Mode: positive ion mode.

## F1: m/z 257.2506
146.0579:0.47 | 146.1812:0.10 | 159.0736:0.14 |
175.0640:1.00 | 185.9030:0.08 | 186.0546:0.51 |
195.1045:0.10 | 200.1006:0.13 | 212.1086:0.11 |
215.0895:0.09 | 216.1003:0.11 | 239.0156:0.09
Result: Best ion formula, uncertain: C16H33O2+. This scan alone may not settle the call. Much of the strong signal is not assigned to this ion. tR 397 s.

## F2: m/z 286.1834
146.0579:0.07 | 147.0693:0.11 | 159.0683:0.13 |
162.0533:0.10 C9H8NO2+ (C9H16 lost) | 174.0539:0.21 C10H8NO2+ (C8H16 lost) | 175.0618:0.59 |
184.0725:0.08 | 186.0545:0.60 C11H8NO2+ (C7H16 lost) | 187.0576:0.07 |
188.0714:0.11 C11H10NO2+ (C7H14 lost) | 189.0798:0.08 | 199.1025:0.07 |
284.2915:0.39 | 286.1796:1.00 C18H24NO2+ precursor
Result: Best ion formula, uncertain: C18H24NO2+. This scan alone may not settle the call. tR 397 s.

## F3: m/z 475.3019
91.0493:0.09 | 250.0579:0.19 | 251.0456:0.62 C12H12O4P+ |
252.0520:0.13 | 307.1080:0.70 C16H20O4P+ (C12H24 lost) | 308.1011:0.10 |
362.1824:0.30 | 363.1708:1.00 C20H28O4P+ (C8H16 lost) | 364.1758:0.07 |
365.1754:0.06 | 375.3058:0.06 C28H39+ (H5O4P lost) | 417.6559:0.09 |
419.2171:0.07 | 433.2480:0.06 C25H38O4P+ (C3H6 lost)
Result: Tentatively bis(2,4-ditert-butylphenyl) hydrogen phosphate, CC(C)(C)c1ccc(OP(=O)(O)Oc2ccc(C(C)(C)C)cc2C(C)(C)C)c(C(C)(C)C)c1 (C28H43O4P, [M+H]+). tR 397 s.
Possible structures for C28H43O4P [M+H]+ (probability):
  bis(2,4-ditert-butylphenyl) hydrogen phosphate, CC(C)(C)c1ccc(OP(=O)(O)Oc2ccc(C(C)(C)C)cc2C(C)(C)C)c(C(C)(C)C)c1 (0.66)
  other (0.34)

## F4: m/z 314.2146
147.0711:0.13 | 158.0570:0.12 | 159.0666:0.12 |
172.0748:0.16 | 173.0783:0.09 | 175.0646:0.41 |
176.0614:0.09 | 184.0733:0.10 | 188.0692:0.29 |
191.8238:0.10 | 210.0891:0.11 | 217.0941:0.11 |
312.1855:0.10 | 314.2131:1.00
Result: Best ion formula, uncertain: C20H28NO2+. tR 401 s.

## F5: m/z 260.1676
93.0550:0.08 | 146.0577:0.22 | 147.0679:0.57 |
159.0651:0.16 | 162.0523:0.07 | 172.0805:0.11 |
175.0624:1.00 | 176.0675:0.16 | 186.0527:0.34 |
188.0688:0.12 C11H10NO2+ (C5H12 lost) | 189.0764:0.11 | 198.0893:0.07 C13H12NO+ (C3H10O lost) |
202.0834:0.14 | 258.1509:0.11
Result: Ion C16H22NO2+, likely [M+H]+ of C16H21NO2; structure open. tR 407 s.
Possible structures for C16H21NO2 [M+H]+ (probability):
  2-heptyl-3-hydroxy-4(1H)-Quinolone, CCCCCCCc1nc2ccccc2c(O)c1O (0.37)
  other (0.63)

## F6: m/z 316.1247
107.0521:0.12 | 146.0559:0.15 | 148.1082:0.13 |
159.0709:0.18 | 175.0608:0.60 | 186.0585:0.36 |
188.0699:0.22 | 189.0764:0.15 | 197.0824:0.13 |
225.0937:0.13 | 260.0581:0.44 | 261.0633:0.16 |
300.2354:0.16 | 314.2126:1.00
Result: Best ion formula, uncertain: C17H19ClN3O+. This scan alone may not settle the call. Much of the strong signal is not assigned to this ion. tR 425 s.

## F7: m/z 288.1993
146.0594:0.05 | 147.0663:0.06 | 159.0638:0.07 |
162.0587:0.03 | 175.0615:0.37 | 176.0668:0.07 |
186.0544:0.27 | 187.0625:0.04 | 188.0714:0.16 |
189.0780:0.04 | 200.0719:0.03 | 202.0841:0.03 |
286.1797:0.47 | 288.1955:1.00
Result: The ion is C18H26NO2+. tR 430 s.

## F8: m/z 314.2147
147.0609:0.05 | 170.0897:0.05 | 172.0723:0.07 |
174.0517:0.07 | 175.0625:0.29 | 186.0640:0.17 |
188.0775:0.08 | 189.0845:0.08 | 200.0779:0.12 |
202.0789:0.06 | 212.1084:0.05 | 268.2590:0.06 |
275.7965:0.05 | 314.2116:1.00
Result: Best ion formula, uncertain: C20H28NO2+. This scan alone may not settle the call. tR 430 s.

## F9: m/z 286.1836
146.0610:0.08 C9H8NO+ (C9H16O lost) | 162.0520:0.13 | 174.0557:0.10 C10H8NO2+ (C8H16 lost) |
175.0608:0.59 | 176.0658:0.07 | 184.0686:0.08 |
186.0542:1.00 C11H8NO2+ (C7H16 lost) | 187.0673:0.11 | 188.0710:0.27 C11H10NO2+ (C7H14 lost) |
189.0781:0.07 | 196.9697:0.10 | 200.0770:0.12 |
212.1086:0.06 C14H14NO+ (C4H10O lost) | 286.1807:0.93 C18H24NO2+ precursor
Result: Best ion formula, uncertain: C18H24NO2+. This scan alone may not settle the call. tR 432 s.

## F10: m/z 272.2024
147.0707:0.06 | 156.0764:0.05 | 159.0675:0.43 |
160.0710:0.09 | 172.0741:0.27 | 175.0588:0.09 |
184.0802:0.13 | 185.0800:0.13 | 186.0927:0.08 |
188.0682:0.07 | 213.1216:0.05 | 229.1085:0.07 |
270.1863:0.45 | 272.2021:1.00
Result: Best ion formula, uncertain: C18H26NO+. This scan alone may not settle the call. tR 432 s.

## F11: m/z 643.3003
205.0323:0.03 | 253.1733:0.03 | 255.2317:0.03 C16H31O2+ |
260.1649:0.05 | 268.1344:0.03 | 283.2611:0.08 C18H35O2+ |
284.1586:0.03 | 285.2664:0.03 | 288.2021:0.03 |
511.1772:0.04 C26H34NaO5P2+ (C7H16O2 lost) | 512.2097:0.03 | 641.3489:0.03 |
641.5241:0.04 | 643.2913:1.00 C33H50NaO7P2+ precursor
Result: Best ion formula, uncertain: C33H50NaO7P2+. Another ion of the same compound would help confirm this. tR 434 s.

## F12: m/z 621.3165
193.0448:0.22 | 215.1489:0.24 | 223.0500:0.93 |
232.1386:0.21 | 241.0687:0.26 | 271.2064:0.20 C19H27O+ |
279.1161:0.49 | 286.1798:0.35 | 287.1793:0.23 |
321.0190:0.19 | 335.1828:0.54 | 453.1267:0.40 C21H27O7P2+ (C12H24 lost) |
509.1866:1.00 C25H35O7P2+ (C8H16 lost) | 510.1922:0.39
Result: Ion C33H51O7P2+, likely [M+H]+ of C33H50O7P2; structure open. This scan alone may not settle the call. tR 435 s.
Possible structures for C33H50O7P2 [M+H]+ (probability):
  CC(C)(C)c1ccc(OP2OCC3(CO2)COP(=O)(Oc2ccc(C(C)(C)C)cc2C(C)(C)C)OC3)c(C(C)(C)C)c1 (0.10)
  other (0.90)

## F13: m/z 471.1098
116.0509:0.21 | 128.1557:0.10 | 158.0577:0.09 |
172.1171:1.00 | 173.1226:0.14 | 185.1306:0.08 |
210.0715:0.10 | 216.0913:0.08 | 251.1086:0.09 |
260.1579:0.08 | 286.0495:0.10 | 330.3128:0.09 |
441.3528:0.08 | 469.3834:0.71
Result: Best ion formula, uncertain: C26H16N4NaO4+. Another ion of the same compound would help confirm this. tR 443 s.

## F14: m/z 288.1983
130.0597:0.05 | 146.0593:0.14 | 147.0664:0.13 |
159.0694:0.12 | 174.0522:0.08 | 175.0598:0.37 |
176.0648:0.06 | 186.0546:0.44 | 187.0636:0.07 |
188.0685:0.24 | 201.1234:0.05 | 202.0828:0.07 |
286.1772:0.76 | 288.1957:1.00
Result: Probably not a sample metabolite as such: calcium adduct ion, CaC17H30N+. tR 461 s.

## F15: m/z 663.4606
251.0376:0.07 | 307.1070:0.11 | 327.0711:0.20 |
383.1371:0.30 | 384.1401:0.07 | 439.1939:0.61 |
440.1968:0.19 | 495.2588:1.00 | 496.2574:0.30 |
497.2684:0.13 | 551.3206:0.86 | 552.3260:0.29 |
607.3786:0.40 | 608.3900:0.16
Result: [M+H]+ of C42H63O4P, probably Tris(2,4-di-tert-butylphenyl)phosphate, CC(C)(C)c1ccc(OP(=O)(Oc2ccc(C(C)(C)C)cc2C(C)(C)C)Oc2ccc(C(C)(C)C)cc2C(C)(C)C)c(C(C)(C)C)c1. Much of the strong signal is not assigned to this ion. tR 467 s.

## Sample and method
Organism or sample type: Pseudomonas aeruginosa
MS platform: microTOF LC
Extract: ethyl acetate/methanol
Strain: PA14
Genotype: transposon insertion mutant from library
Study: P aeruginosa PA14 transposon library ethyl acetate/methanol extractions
